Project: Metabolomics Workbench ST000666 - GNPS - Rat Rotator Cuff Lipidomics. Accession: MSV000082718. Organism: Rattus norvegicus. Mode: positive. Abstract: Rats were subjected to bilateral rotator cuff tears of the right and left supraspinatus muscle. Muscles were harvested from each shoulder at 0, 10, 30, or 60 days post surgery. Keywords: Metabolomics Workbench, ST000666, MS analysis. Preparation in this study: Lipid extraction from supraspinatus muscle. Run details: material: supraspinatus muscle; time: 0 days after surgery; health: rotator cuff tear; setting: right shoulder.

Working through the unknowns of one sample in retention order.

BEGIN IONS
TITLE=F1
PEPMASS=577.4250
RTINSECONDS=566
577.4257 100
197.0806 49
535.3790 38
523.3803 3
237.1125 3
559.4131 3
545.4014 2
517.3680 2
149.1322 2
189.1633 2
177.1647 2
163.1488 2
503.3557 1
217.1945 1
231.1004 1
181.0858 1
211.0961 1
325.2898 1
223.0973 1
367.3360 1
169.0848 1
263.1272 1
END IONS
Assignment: Mass differences fit C3H6 to 535.3790. Candidate ion formulas, none certain: C38H57O4+, score 0.80. Under C38H57O4+: fragment formulas: 559.4131 C38H55O3+, 545.4014 C37H53O3+, 535.3790 C35H51O4+, 523.3803 C34H51O4+, 517.3680 C35H49O3+, 237.1125 C13H17O4+, 197.0806 C10H13O4+.

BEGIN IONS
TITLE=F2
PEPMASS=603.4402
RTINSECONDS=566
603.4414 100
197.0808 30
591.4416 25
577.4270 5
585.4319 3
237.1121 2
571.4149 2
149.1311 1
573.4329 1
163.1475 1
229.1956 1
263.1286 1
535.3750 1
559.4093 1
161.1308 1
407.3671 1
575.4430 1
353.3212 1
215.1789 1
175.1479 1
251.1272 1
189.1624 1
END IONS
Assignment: Candidate ion formulas, none certain: C40H59O4+, score 0.77. If right, neutral C40H58O4, [M+H]+. Under C40H59O4+: main product ions: 585.4319 C40H57O3+, 577.4270 C38H57O4+, 571.4149 C39H55O3+, 237.1121 C13H17O4+, 197.0808 C10H13O4+.

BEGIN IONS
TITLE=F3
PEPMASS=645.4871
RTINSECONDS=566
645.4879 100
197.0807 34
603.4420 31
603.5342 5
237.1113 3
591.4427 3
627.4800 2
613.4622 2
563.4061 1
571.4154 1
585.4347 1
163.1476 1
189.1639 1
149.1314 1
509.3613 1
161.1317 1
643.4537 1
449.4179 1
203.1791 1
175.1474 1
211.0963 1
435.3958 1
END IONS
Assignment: Tentative composition C43H65O4+. Likely class: Prenol lipids. Estimated probability 0.65.
Fragment ions: 197.0807 = C10H13O4+; 237.1113 = C13H17O4+; 591.4427 = C39H59O4+; 603.4420 = C40H59O4+; 613.4622 = C42H61O3+; 627.4800 = C43H63O3+; 645.4879 = C43H65O4+ (precursor)

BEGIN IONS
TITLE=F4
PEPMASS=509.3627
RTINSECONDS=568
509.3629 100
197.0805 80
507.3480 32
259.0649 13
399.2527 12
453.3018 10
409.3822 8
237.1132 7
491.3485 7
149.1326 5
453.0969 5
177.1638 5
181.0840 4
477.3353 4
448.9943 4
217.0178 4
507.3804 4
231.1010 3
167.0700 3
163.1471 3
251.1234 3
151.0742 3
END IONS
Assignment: Mass differences fit C4H8 to 453.3018. Candidate ion formulas, none certain: C33H49O4+, score 0.90. If right, neutral C33H48O4, [M+H]+. Under C33H49O4+: fragment formulas: 491.3485 C33H47O3+, 477.3353 C32H45O3+, 453.3018 C29H41O4+, 409.3822 C30H49+, 399.2527 C25H35O4+, 237.1132 C13H17O4+, 197.0805 C10H13O4+, 177.1638 C13H21+, 149.1326 C11H17+.

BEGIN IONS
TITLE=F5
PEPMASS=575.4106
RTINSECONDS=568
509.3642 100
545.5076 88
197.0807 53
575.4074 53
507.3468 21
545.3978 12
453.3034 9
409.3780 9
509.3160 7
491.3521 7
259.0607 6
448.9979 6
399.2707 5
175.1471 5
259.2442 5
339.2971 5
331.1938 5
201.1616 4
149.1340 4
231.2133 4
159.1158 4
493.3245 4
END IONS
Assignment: Mass differences fit CH2O to 545.3978, C5H8 to 507.3468.

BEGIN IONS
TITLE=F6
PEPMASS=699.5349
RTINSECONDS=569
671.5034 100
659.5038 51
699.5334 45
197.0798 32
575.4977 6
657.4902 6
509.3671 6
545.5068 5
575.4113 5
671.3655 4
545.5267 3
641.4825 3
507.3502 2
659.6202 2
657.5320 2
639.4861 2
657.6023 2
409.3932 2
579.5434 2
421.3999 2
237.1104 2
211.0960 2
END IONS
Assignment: Likely inorganic or metal-containing ion. Estimated probability 0.80.

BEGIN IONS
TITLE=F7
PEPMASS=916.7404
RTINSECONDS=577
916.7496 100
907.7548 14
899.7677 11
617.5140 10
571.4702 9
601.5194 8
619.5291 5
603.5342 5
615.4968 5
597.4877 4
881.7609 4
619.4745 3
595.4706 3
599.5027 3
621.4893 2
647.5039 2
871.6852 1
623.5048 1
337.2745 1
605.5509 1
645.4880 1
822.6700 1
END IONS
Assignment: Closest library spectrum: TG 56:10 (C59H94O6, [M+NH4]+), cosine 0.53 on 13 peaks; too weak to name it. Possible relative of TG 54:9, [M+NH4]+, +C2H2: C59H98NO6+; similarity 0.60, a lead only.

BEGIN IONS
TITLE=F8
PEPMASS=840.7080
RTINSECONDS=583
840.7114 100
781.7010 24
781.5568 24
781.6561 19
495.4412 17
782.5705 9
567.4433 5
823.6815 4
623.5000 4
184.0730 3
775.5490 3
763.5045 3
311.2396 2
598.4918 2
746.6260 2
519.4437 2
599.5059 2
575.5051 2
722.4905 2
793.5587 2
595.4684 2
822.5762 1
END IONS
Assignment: Tentative composition C53H94NO6+. Likely class: Glycerolipids. Estimated probability 0.89.
Fragment ions: 184.0730 = C9H12O4+•; 495.4412 = C31H59O4+; 567.4433 = C37H59O4+; 575.5051 = C37H67O4+; 595.4684 = C39H63O4+; 599.5059 = C39H67O4+; 623.5000 = C41H67O4+; 746.6260 = C46H84NO6+; 781.6561 = C50H87NO5+•; 781.7010 = C52H93O4+; 823.6815 = C53H91O6+; 840.7114 = C53H94NO6+ (precursor)

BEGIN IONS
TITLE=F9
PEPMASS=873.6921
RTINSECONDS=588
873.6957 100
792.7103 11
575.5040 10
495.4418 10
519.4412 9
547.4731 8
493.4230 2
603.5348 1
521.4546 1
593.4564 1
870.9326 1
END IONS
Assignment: Tentative composition C55H94NaO6+. Estimated probability 0.53.
Fragment ions: 495.4418 = C31H59O4+; 547.4731 = C35H63O4+; 873.6957 = C55H94NaO6+ (precursor)

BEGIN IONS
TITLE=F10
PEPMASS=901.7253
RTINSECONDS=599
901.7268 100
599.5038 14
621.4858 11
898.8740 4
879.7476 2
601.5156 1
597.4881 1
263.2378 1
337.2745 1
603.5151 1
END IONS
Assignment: Tentative composition C57H98NaO6+.
Fragment ions: 263.2378 = C18H31O+; 337.2745 = C21H37O3+; 901.7268 = C57H98NaO6+ (precursor)

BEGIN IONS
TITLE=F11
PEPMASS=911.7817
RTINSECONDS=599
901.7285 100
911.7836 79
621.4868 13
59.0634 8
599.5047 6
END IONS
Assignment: Ion formula C57H103N2O6+; adduct and structure open. This ion alone may not settle the call. Much of the strong signal is not assigned to this ion.

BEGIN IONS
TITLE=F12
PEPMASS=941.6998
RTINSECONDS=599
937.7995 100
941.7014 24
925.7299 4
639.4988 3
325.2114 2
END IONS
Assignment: Ion formula C59H98KO6+; adduct and structure open. This ion alone may not settle the call. Much of the strong signal is not assigned to this ion.

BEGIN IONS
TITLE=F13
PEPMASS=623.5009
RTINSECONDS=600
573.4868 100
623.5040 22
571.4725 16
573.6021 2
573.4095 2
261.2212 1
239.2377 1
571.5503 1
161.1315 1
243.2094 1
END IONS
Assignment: Likely inorganic or metal-containing ion. This scan alone may not settle the call. Estimated probability 0.78.

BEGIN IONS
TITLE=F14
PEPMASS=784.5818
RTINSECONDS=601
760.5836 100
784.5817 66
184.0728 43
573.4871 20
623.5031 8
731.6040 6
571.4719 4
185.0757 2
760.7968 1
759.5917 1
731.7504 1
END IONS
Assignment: Tentative composition C44H83NO8P+.

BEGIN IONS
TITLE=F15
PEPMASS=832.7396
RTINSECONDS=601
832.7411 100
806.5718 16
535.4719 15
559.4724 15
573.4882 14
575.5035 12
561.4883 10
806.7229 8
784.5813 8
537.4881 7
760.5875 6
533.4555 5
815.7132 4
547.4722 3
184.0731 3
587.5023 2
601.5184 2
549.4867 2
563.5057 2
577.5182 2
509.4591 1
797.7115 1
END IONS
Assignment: Ion formula C52H98NO6+; adduct and structure open. Likely class: Glycerolipids. Estimated probability 1.00.
Fragment ions: 184.0731 = C9H12O4+•; 509.4591 = C32H61O4+; 533.4555 = C34H61O4+; 535.4719 = C34H63O4+; 537.4881 = C34H65O4+; 547.4722 = C35H63O4+; 549.4867 = C35H65O4+; 559.4724 = C36H63O4+; 561.4883 = C36H65O4+; 563.5057 = C36H67O4+; 573.4882 = C37H65O4+; 575.5035 = C37H67O4+; 577.5182 = C37H69O4+; 587.5023 = C38H67O4+; 601.5184 = C39H69O4+; 806.7229 = C50H96NO6+; 815.7132 = C52H95O6+; 832.7411 = C52H98NO6+ (precursor)

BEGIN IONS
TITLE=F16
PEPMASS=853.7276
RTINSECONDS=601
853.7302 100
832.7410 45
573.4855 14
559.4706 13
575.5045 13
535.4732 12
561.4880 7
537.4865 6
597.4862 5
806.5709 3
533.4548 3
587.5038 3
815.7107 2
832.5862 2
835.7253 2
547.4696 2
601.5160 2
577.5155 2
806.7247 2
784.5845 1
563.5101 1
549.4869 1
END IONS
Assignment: Tentative composition C55H97O6+. Estimated probability 0.68.
Fragment ions: 533.4548 = C34H61O4+; 535.4732 = C34H63O4+; 537.4865 = C34H65O4+; 547.4696 = C35H63O4+; 559.4706 = C36H63O4+; 561.4880 = C36H65O4+; 573.4855 = C37H65O4+; 575.5045 = C37H67O4+; 587.5038 = C38H67O4+; 597.4862 = C39H65O4+; 815.7107 = C52H95O6+; 853.7302 = C55H97O6+ (precursor)

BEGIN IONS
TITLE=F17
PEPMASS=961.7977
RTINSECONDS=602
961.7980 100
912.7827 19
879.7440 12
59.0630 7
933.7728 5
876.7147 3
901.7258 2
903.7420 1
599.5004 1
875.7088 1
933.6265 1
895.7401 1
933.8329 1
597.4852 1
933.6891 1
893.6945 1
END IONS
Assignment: Tentative composition C61H105N2O6+. This ion alone may not settle the call.

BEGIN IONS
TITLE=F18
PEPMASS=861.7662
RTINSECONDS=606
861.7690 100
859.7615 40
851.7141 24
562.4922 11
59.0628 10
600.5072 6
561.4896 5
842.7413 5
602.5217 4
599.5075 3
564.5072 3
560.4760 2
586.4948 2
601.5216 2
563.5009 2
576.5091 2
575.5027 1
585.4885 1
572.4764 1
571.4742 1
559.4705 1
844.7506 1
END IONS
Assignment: Tentative composition C53H101N2O6+. This ion alone may not settle the call.

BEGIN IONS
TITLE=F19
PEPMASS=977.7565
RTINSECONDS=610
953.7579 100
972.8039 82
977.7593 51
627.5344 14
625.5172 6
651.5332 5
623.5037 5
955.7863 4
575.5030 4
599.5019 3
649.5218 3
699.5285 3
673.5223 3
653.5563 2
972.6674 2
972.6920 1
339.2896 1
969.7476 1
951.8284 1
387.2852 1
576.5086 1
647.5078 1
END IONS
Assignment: Tentative composition C63H102NaO6+.

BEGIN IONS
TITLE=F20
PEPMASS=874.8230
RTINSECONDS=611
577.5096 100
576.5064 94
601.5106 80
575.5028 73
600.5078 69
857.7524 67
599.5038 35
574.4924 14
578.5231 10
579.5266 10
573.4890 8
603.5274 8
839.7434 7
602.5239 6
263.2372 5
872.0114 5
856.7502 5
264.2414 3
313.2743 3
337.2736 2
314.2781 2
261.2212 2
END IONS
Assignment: Tentative composition C56H108NO5+.

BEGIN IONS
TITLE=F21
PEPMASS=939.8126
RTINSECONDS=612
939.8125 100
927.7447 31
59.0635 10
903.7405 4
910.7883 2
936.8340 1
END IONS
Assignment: Ion formula C59H107N2O6+; adduct and structure open. This ion alone may not settle the call.

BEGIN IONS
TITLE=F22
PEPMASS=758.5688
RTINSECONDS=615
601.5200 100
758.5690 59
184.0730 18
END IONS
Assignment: Ion C42H81NO8P+, likely [M+H]+ of C42H80NO8P; structure open. Likely class: Glycerophospholipids. Estimated probability 0.80.
Fragment ions: 184.0730 = C5H15NO4P+; 601.5200 = C39H69O4+; 758.5690 = C42H81NO8P+ (precursor)
